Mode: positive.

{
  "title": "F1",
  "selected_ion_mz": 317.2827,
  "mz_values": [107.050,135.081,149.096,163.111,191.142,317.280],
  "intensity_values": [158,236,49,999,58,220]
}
Best ion formula, uncertain: C22H37O+. Estimated probability 0.75. tR 194 s.
Annotated peaks: 107.050 = C7H7O+ | 135.081 = C9H11O+ | 149.096 = C10H13O+ | 163.111 = C11H15O+

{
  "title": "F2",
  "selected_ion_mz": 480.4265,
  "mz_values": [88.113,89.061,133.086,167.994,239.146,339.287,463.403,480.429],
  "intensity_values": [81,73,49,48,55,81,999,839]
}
[M+NH4]+ of C26H54O6; a weak lead is 2-[2-[2-[2-(2-hexadecoxyethoxy)ethoxy]ethoxy]ethoxy]ethanol, CCCCCCCCCCCCCCCCOCCOCCOCCOCCOCCO or something close to it. Estimated probability 0.60. tR 216 s.
Candidates for C26H54O6 [M+NH4]+, with the chance of each: 0.60 2-[2-[2-[2-(2-hexadecoxyethoxy)ethoxy]ethoxy]ethoxy]ethanol, CCCCCCCCCCCCCCCCOCCOCCOCCOCCOCCO | 0.40 other
Annotated peaks: 463.403 = C26H55O6+ (NH3 lost) | 480.429 = precursor

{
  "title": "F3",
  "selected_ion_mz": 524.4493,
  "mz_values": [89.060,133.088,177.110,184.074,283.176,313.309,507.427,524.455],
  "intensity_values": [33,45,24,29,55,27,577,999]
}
[M+NH4]+ of C28H58O7; a weak lead is CCCCCCCCCCCCCCCCOCCOCCOCCOCCOCCOCCO or something close to it. Estimated probability 0.54. tR 211 s.
Candidates for C28H58O7 [M+NH4]+, with the chance of each: 0.54 CCCCCCCCCCCCCCCCOCCOCCOCCOCCOCCOCCO | 0.46 other
Annotated peaks: 283.176 = C12H27O7+ | 507.427 = C28H59O7+ (NH3 lost) | 524.455 = precursor

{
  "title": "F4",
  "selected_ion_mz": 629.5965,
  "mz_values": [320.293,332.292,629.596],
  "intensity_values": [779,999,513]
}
Best ion formula, uncertain: C39H78N2NaO2+. Another ion of the same compound would help confirm this. Estimated probability 0.73. tR 219 s.
Annotated peaks: 332.292 = C20H39NNaO+ | 629.596 = precursor

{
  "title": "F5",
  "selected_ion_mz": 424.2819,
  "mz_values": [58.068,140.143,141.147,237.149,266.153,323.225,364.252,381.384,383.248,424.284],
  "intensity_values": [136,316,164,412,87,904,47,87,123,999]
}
By mass alone: 140.143 C9H18N+. Ranked ion formulas (unconfirmed): C27H38NO3+ (66% of fragment height). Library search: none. tR 198 s.

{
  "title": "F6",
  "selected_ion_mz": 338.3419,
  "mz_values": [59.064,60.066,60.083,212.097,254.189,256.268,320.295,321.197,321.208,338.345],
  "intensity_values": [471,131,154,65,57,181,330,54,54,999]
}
The ion is C22H44NO+. A better scan would help confirm this. tR 210 s.

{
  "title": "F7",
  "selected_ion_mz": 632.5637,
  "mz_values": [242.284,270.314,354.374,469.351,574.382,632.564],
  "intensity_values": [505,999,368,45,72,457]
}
Ranked ion formulas (unconfirmed): C40H74NO4+ (62% of fragment height). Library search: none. tR 203 s.

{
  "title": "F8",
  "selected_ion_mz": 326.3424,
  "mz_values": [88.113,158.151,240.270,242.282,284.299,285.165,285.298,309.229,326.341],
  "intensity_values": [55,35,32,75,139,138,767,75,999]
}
The ion is C21H44NO+. tR 208 s.

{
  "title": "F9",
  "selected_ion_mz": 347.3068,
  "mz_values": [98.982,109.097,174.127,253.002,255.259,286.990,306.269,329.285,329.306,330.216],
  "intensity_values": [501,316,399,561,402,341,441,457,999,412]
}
No confident formula. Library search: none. tR 195 s.

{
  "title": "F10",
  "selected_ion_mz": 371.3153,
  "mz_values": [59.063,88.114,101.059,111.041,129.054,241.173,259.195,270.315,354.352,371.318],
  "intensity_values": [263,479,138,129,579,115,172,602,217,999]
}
The ion is C22H43O4+. A better scan would help confirm this. tR 205 s.

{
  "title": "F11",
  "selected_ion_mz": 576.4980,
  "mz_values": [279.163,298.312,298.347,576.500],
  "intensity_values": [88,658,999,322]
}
The ion is C36H66NO4+. A better scan would help confirm this. Estimated probability 0.97. tR 227 s.
Annotated peaks: 298.312 = C19H40NO+ | 298.347 = C20H44N+ | 576.500 = precursor

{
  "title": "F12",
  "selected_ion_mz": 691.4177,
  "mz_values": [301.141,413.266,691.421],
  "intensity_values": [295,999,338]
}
Best ion formula, uncertain: C40H60NaO8+. A better scan would help confirm this. Estimated probability 0.89. tR 206 s.
Annotated peaks: 301.141 = C16H22NaO4+ | 691.421 = precursor

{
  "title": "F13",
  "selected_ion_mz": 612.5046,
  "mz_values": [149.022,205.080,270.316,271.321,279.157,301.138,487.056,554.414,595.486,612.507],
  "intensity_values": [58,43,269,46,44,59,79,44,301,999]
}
Best ion formula, uncertain: C32H70NO9+. A better scan would help confirm this. tR 206 s.

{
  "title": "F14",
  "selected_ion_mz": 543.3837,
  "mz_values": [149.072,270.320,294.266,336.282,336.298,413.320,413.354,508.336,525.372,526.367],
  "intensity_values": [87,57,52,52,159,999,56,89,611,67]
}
C29H55N2O5S+; most likely C29H54N2O5S as [M+H]+. No structure assigned. Class: Fatty Acyls. A better scan would help confirm this. Estimated probability 0.86. tR 201 s.
Candidates for C29H54N2O5S [M+H]+, with the chance of each: 0.14 CCCCCCCCC=CCCCCCCCC(=O)SCCNC(=O)CCNC(=O)C(O)C(C)(C)CO (in silico) | 0.86 other
Annotated peaks: 413.320 = C23H45N2O2S+ | 413.354 = C27H45N2O+ | 525.372 = C29H53N2O4S+ (H2O lost)

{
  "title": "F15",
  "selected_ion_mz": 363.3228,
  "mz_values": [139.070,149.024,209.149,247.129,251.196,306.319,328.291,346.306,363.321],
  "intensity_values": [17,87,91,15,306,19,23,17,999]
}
Ranked ion formulas (unconfirmed): C19H43N2O4+ (51% of fragment height). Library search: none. tR 208 s.

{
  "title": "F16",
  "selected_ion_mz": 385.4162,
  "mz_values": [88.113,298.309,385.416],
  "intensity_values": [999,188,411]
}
By mass alone: 88.113 C5H14N+. Ranked ion formulas (unconfirmed): C24H53N2O+ (78% of fragment height). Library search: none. tR 213 s.

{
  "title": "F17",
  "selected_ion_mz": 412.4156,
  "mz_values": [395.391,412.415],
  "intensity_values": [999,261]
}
C26H54NO2+; most likely C26H50O2 as [M+NH4]+. No structure assigned. Estimated probability 0.80. tR 228 s.
Annotated peaks: 395.391 = C26H51O2+ (NH3 lost) | 412.415 = precursor

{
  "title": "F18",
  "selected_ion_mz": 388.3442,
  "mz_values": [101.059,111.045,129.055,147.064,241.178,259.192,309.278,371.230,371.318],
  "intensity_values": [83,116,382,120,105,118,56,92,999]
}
Likely Di(2-ethylhexyl) adipate, CCCCC(CC)COC(=O)CCCCC(=O)OCC(CC)CCCC (C22H42O4, [M+NH4]+). Class: Fatty Acyls. Estimated probability 0.84. tR 200 s.
Candidates for C22H42O4 [M+NH4]+, with the chance of each: 0.84 Di(2-ethylhexyl) adipate, CCCCC(CC)COC(=O)CCCCC(=O)OCC(CC)CCCC | 0.07 Dioctyl adipate, CCCCCCCCOC(=O)CCCCC(=O)OCCCCCCCC | 0.09 other
Annotated peaks: 101.059 = C5H9O2+ | 111.045 = C6H7O2+ | 129.055 = C6H9O3+ | 259.192 = C14H27O4+ (*OC(=O)CCCCC(=O)OCC(CC)CCCC) | 309.278 = C20H37O2+ (C2H9NO2 lost) | 371.318 = C22H43O4+ (NH3 lost)

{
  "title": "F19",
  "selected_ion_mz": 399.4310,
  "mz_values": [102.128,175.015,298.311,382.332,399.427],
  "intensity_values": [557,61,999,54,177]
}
By mass alone: 102.128 C6H16N+. Ranked ion formulas (unconfirmed): C25H55N2O+ (48% of fragment height). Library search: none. tR 218 s.

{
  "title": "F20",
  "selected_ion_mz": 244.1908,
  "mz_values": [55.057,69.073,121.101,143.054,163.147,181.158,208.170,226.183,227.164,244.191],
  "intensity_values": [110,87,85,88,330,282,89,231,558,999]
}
The ion is C13H26NO3+. A better scan would help confirm this. tR 200 s.

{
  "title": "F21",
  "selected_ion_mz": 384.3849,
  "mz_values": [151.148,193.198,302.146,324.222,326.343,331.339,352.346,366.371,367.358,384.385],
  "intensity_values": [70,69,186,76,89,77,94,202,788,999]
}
Best ion formula, uncertain: C24H50NO2+. A better scan would help confirm this. Estimated probability 0.73. tR 210 s.
Candidates for C24H49NO2 [M+H]+, with the chance of each: 0.10 NAE 22:0, CCCCCCCCCCCCCCCCCCCCCC(=O)NCCO | 0.03 24-hydroxytetracosanamide, NC(=O)CCCCCCCCCCCCCCCCCCCCCCCO | 0.87 other
Annotated peaks: 151.148 = C11H19+ | 326.343 = C21H44NO+ (C3H6O lost) | 367.358 = C24H47O2+ (NH3 lost) | 384.385 = precursor

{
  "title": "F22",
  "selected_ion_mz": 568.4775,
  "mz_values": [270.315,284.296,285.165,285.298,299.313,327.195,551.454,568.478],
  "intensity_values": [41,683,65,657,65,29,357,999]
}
Best ion formula, uncertain: C30H66NO8+. This spectrum alone may not be enough to confirm it. Estimated probability 0.74. tR 209 s.
Annotated peaks: 270.315 = C18H40N+ | 284.296 = C18H38NO+ | 551.454 = C30H63O8+ (NH3 lost) | 568.478 = precursor

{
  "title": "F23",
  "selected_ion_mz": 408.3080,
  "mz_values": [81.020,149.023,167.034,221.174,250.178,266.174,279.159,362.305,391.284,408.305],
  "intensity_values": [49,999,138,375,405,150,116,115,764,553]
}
Neutral losses: NH3 to 391.284, CH2O2 to 362.305. Ranked ion formulas (unconfirmed): C22H43NNaO4+ (79% of fragment height). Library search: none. tR 200 s.

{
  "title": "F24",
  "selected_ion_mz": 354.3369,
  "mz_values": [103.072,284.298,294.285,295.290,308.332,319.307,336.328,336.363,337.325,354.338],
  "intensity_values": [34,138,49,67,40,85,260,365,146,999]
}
The ion is C22H44NO2+. tR 210 s.

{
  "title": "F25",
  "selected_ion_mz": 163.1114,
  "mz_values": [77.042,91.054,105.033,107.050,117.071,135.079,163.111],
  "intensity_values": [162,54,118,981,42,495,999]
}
The ion is C11H15O+. A better scan would help confirm this. Estimated probability 0.98. tR 202 s.
Candidates for C11H16O2 [M+H-H2O]+, with the chance of each: 0.16 1-(4-ethoxyphenyl)propan-1-ol, CCOc1ccc(C(O)CC)cc1 | 0.84 other
Annotated peaks: 91.054 = C7H7+ (C4H8O lost) | 105.033 = C7H5O+ (C4H10 lost) | 107.050 = C7H7O+ (C4H8 lost) | 163.111 = precursor

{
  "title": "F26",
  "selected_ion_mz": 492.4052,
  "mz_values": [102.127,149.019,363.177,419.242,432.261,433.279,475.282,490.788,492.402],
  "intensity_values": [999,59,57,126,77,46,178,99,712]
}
Best ion formula, uncertain: C30H54NO4+. A better scan would help confirm this. Estimated probability 0.73. tR 206 s.
Annotated peaks: 102.127 = C6H16N+ | 492.402 = precursor

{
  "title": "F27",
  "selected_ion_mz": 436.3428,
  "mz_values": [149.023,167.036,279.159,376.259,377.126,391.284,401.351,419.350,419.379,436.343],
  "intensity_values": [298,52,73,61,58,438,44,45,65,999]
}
Best ion formula, uncertain: C26H46NO4+. Class: Benzene and substituted derivatives. A better scan would help confirm this. Estimated probability 0.83. tR 208 s.
Candidates for C26H42O4 [M+NH4]+, with the chance of each: 0.28 Diisononyl phthalate, CC(C)CCCCCCOC(=O)c1ccccc1C(=O)OCCCCCCC(C)C | 0.07 Dinonyl phthalate, CCCCCCCCCOC(=O)c1ccccc1C(=O)OCCCCCCCCC | 0.07 2-octadecoxycarbonylbenzoic acid, CCCCCCCCCCCCCCCCCCOC(=O)c1ccccc1C(=O)O | 0.05 Octyl decyl phthalate, CCCCCCCCCCOC(=O)c1ccccc1C(=O)OCCCCCCCC | 0.53 other
Annotated peaks: 149.023 = C8H5O3+ | 279.159 = C16H23O4+ | 376.259 = C23H36O4+• | 391.284 = C24H39O4+ (C2H7N lost) | 436.343 = precursor

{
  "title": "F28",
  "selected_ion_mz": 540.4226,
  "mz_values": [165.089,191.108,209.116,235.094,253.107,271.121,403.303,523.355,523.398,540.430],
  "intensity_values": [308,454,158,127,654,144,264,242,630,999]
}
Best ion formula, uncertain: C31H58NO6+. Estimated probability 0.69. tR 211 s.
Annotated peaks: 191.108 = C12H15O2+ | 209.116 = C12H17O3+ | 253.107 = C13H17O5+ | 523.398 = C31H55O6+ (NH3 lost) | 540.430 = precursor

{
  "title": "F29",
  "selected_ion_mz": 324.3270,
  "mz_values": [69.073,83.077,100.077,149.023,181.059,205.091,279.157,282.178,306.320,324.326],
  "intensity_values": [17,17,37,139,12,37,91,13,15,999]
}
Best ion formula, uncertain: C21H42NO+. This spectrum alone may not be enough to confirm it. tR 212 s.

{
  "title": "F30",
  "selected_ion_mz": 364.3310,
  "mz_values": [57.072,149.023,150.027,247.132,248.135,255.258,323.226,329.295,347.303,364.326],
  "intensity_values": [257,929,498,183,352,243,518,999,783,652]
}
Neutral losses: H2O + NH3 to 329.295. No confident formula. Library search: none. tR 195 s.

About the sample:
Species: Mus musculus
This injection: treatment: high-fat diet plus streptozotocin; material: dorsal root ganglia; time: 24 weeks of age; strain: C57BL/6
Data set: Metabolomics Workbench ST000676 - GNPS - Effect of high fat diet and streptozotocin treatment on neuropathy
